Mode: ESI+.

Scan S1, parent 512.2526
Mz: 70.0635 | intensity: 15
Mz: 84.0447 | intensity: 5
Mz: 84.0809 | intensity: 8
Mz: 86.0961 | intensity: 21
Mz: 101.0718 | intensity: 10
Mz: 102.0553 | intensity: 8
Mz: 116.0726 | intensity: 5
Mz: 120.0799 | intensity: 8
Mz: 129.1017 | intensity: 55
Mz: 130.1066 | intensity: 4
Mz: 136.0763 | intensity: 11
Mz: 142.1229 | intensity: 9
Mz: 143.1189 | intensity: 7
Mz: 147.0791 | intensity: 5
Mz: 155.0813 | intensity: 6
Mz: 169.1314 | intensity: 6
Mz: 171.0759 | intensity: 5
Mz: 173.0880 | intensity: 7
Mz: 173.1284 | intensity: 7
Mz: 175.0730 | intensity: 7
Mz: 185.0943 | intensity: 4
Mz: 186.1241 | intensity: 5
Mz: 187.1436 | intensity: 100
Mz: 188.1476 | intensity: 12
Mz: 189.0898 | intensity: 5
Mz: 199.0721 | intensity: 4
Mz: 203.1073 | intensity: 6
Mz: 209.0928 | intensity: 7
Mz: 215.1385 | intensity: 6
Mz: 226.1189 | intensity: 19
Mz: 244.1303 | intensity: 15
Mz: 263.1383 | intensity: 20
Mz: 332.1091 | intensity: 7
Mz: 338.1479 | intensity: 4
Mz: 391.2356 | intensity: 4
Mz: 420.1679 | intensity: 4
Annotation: Best ion formula, uncertain: C23H36N5O8+. The selected precursor is its M+2 isotope peak. RT 3.5 min.

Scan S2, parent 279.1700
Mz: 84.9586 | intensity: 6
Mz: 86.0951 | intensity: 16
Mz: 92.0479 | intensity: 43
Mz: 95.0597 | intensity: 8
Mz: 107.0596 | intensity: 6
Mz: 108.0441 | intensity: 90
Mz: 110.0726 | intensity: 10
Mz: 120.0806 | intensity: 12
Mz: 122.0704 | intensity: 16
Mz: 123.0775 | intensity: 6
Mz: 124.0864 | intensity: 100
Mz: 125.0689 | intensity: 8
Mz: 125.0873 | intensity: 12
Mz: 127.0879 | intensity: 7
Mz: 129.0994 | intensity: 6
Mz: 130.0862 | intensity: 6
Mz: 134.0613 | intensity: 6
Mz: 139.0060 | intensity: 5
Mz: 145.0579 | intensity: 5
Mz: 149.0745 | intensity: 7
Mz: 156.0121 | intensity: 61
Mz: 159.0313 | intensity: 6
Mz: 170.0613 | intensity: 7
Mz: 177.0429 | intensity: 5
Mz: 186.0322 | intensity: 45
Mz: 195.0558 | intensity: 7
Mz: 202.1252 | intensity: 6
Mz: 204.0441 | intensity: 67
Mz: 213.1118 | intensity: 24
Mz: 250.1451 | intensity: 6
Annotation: Best ion formula, uncertain: C15H23N2O3+. Much of the strong signal is not assigned to this ion. RT 3.6 min.

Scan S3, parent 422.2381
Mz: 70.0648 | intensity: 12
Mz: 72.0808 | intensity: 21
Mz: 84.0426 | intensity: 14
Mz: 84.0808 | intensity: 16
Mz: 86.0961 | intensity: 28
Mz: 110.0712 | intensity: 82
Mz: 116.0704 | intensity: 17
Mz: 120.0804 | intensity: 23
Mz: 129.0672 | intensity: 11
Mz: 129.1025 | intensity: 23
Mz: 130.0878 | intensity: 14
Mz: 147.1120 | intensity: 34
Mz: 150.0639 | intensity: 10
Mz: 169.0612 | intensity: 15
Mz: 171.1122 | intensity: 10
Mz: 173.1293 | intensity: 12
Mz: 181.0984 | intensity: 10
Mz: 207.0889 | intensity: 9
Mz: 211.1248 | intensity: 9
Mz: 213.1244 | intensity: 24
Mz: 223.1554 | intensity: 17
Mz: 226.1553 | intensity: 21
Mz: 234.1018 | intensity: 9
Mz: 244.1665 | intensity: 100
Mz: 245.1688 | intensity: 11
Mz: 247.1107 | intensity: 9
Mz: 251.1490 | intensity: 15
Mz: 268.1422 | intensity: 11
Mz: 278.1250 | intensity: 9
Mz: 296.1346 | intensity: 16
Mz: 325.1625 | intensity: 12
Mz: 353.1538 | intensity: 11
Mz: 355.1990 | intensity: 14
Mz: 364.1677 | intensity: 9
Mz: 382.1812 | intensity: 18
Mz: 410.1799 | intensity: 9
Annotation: Fragments with one fitting formula: 169.0612 C7H9N2O3+, 129.1025 C6H13N2O+, 120.0804 C8H10N+, 116.0704 C5H10NO2+, 110.0712 C5H8N3+, 86.0961 C5H12N+, 84.0808 C5H10N+, 72.0808 C4H10N+, 70.0648 C4H8N+. Possible markers: 120.0804 (phenylalanine immonium), 110.0712 (histidine immonium), 86.0961 (leucine or isoleucine immonium). No confident formula. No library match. RT 3.5 min.

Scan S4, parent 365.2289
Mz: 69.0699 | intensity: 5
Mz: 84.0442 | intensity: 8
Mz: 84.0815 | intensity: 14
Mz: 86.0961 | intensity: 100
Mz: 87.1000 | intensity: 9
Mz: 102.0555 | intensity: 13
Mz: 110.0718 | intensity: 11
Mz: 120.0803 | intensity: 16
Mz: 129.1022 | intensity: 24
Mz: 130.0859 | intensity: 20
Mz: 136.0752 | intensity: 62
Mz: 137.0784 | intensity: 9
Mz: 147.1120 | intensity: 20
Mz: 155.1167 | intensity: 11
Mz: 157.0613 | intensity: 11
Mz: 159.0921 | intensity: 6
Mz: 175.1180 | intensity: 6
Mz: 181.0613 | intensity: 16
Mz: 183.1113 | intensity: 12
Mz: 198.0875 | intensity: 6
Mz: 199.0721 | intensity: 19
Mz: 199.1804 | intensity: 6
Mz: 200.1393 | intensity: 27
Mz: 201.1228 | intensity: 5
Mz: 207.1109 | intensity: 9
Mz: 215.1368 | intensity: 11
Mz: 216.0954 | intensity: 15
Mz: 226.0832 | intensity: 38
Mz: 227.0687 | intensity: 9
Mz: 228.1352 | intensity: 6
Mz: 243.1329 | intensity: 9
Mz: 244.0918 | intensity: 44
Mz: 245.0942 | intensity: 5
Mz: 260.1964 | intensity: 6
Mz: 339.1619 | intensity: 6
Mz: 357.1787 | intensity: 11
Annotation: Fragments with one fitting formula: 159.0921 C10H11N2+, 157.0613 C6H9N2O3+, 130.0859 C6H12NO2+, 129.1022 C6H13N2O+, 120.0803 C8H10N+, 102.0555 C4H8NO2+, 86.0961 C5H12N+, 84.0442 C4H6NO+, 69.0699 C5H9+. Possible markers: 120.0803 (phenylalanine immonium), 86.0961 (leucine or isoleucine immonium). No confident formula. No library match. RT 3.5 min.

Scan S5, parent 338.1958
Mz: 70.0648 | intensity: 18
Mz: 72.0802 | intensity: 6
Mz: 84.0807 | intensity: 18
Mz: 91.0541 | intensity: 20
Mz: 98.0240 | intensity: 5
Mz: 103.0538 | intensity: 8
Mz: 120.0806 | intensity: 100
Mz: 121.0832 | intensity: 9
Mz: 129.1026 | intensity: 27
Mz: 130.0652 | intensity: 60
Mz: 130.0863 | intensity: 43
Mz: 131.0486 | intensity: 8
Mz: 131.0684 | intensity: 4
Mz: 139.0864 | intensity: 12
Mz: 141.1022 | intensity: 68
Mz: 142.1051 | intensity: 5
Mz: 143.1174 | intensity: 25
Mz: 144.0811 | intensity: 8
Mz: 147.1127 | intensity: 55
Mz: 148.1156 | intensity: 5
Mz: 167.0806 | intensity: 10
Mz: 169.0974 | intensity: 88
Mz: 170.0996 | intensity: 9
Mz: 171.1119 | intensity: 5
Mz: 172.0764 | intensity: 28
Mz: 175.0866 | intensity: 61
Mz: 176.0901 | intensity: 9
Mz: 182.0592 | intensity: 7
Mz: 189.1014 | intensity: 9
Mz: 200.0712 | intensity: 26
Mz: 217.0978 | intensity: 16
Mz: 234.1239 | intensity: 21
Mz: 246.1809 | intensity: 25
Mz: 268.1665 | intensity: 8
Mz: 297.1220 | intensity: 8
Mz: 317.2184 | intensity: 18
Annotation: Fragments with one fitting formula: 147.1127 C6H15N2O2+, 144.0811 C10H10N+, 141.1022 C7H13N2O+, 139.0864 C7H11N2O+, 130.0863 C6H12NO2+, 130.0652 C9H8N+, 129.1026 C6H13N2O+, 120.0806 C8H10N+, 103.0538 C8H7+, 91.0541 C7H7+, 84.0807 C5H10N+, 70.0648 C4H8N+. Possible markers: 130.0652 (indole methylene), 120.0806 (phenylalanine immonium), 91.0541 (benzyl or tropylium). No confident formula. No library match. RT 3.4 min.

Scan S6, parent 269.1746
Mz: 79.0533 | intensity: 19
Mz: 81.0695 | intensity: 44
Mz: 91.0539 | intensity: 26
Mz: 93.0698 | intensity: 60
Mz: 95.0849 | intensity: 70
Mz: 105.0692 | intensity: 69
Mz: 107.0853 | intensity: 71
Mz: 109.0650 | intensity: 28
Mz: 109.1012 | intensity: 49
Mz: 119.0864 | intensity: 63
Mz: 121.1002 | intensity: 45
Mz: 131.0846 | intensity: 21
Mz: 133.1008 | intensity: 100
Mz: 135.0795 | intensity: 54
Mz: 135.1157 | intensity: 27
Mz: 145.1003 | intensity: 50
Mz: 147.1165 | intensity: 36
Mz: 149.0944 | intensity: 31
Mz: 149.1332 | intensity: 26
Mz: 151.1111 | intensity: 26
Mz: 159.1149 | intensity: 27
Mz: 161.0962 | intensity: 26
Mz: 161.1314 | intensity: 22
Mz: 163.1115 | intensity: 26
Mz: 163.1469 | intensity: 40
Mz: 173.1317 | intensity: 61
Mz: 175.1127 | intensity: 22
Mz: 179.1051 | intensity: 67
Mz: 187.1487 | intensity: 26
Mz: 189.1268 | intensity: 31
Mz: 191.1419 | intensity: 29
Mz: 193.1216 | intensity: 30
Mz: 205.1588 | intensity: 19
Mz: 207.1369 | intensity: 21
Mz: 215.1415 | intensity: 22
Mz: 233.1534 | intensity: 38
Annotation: Neutral losses: 2 H2O to 233.1534, CH2O2 + H2O to 205.1588. Fragments with one fitting formula: 163.1115 C11H15O+, 147.1165 C11H15+, 133.1008 C10H13+, 109.1012 C8H13+, 109.0650 C7H9O+, 107.0853 C8H11+, 93.0698 C7H9+, 91.0539 C7H7+, 81.0695 C6H9+. Possible markers: 91.0539 (benzyl or tropylium). No confident formula. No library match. RT 3.5 min.

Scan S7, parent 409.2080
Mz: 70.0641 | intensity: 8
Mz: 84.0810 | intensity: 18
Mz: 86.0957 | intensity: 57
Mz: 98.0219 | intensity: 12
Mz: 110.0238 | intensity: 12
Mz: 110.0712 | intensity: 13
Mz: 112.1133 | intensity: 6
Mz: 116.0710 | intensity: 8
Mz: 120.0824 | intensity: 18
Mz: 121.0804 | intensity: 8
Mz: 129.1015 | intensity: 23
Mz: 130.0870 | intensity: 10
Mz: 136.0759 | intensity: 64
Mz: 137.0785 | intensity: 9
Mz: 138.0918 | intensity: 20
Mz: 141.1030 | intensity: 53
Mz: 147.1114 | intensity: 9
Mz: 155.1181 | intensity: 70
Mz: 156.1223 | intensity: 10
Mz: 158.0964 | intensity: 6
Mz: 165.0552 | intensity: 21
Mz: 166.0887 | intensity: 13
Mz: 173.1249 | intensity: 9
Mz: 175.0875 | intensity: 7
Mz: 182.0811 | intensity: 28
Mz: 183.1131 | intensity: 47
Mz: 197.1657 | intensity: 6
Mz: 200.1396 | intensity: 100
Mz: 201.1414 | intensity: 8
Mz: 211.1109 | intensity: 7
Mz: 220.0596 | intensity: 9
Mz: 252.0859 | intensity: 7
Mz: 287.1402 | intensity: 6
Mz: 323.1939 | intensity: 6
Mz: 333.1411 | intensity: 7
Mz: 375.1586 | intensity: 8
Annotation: [M+H]+ of C19H28N4O6; a weak lead is Asn-Leu-Tyr, CC(C)CC(NC(=O)C(N)CC(N)=O)C(=O)NC(Cc1ccc(O)cc1)C(=O)O or something close to it. Likely class: Polypeptides. RT 3.4 min.
Candidates for C19H28N4O6 [M+H]+, with the chance of each: 42% Asn-Leu-Tyr, CC(C)CC(NC(=O)C(N)CC(N)=O)C(=O)NC(Cc1ccc(O)cc1)C(=O)O; 10% Asn-Ile-Tyr, CCC(C)C(NC(=O)C(N)CC(N)=O)C(=O)NC(Cc1ccc(O)cc1)C(=O)O; 48% not listed
Peaks: 84.0810: C5H10N+; 86.0957: C5H12N+; 110.0238: C5H4NO2+; 110.0712: C5H8N3+; 116.0710: C5H10NO2+; 129.1015: C6H13N2O+; 130.0870: C6H12NO2+; 136.0759: C8H10NO+; 138.0918: C8H12NO+; 141.1030: C7H13N2O+; 155.1181: C8H15N2O+; 158.0964: C11H12N+; 165.0552: C9H9O3+; 175.0875: C10H11N2O+; 182.0811: C9H12NO3+; 183.1131: C9H15N2O2+; 197.1657: C11H21N2O+; 200.1396: C9H18N3O2+; 211.1109: C15H15O+; 220.0596: C11H10NO4+; 252.0859: C12H14NO5+

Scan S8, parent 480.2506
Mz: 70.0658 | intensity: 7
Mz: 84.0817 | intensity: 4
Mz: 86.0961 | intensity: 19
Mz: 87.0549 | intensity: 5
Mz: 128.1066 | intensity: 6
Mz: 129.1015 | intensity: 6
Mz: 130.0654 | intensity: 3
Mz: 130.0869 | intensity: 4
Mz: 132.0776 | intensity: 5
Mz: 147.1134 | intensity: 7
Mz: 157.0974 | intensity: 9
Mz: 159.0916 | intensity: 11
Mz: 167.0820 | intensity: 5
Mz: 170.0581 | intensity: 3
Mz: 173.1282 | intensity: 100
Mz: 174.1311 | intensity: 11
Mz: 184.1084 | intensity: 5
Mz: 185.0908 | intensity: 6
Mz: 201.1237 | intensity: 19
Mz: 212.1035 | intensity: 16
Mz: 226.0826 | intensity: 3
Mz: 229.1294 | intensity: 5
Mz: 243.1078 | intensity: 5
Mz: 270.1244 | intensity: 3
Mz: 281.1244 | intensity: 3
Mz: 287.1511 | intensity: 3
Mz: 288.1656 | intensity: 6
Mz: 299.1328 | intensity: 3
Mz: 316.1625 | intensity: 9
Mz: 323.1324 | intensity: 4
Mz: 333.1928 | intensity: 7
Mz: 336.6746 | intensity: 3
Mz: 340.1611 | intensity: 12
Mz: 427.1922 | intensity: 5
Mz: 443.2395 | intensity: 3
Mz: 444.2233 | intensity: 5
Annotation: Fragments with one fitting formula: 173.1282 C8H17N2O2+, 167.0820 C8H11N2O2+, 159.0916 C10H11N2+, 157.0974 C7H13N2O2+, 147.1134 C6H15N2O2+, 128.1066 C7H14NO+, 87.0549 C3H7N2O+, 86.0961 C5H12N+. Possible markers: 86.0961 (leucine or isoleucine immonium). Ranked ion formulas (unconfirmed): C22H39N3NaO5S+ (score 0.09, explains 82%). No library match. RT 3.5 min.

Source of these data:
Study organism: Acinonyx jubatus
Acquired on: maXis
Method: C18 positive ESI maXis
Title: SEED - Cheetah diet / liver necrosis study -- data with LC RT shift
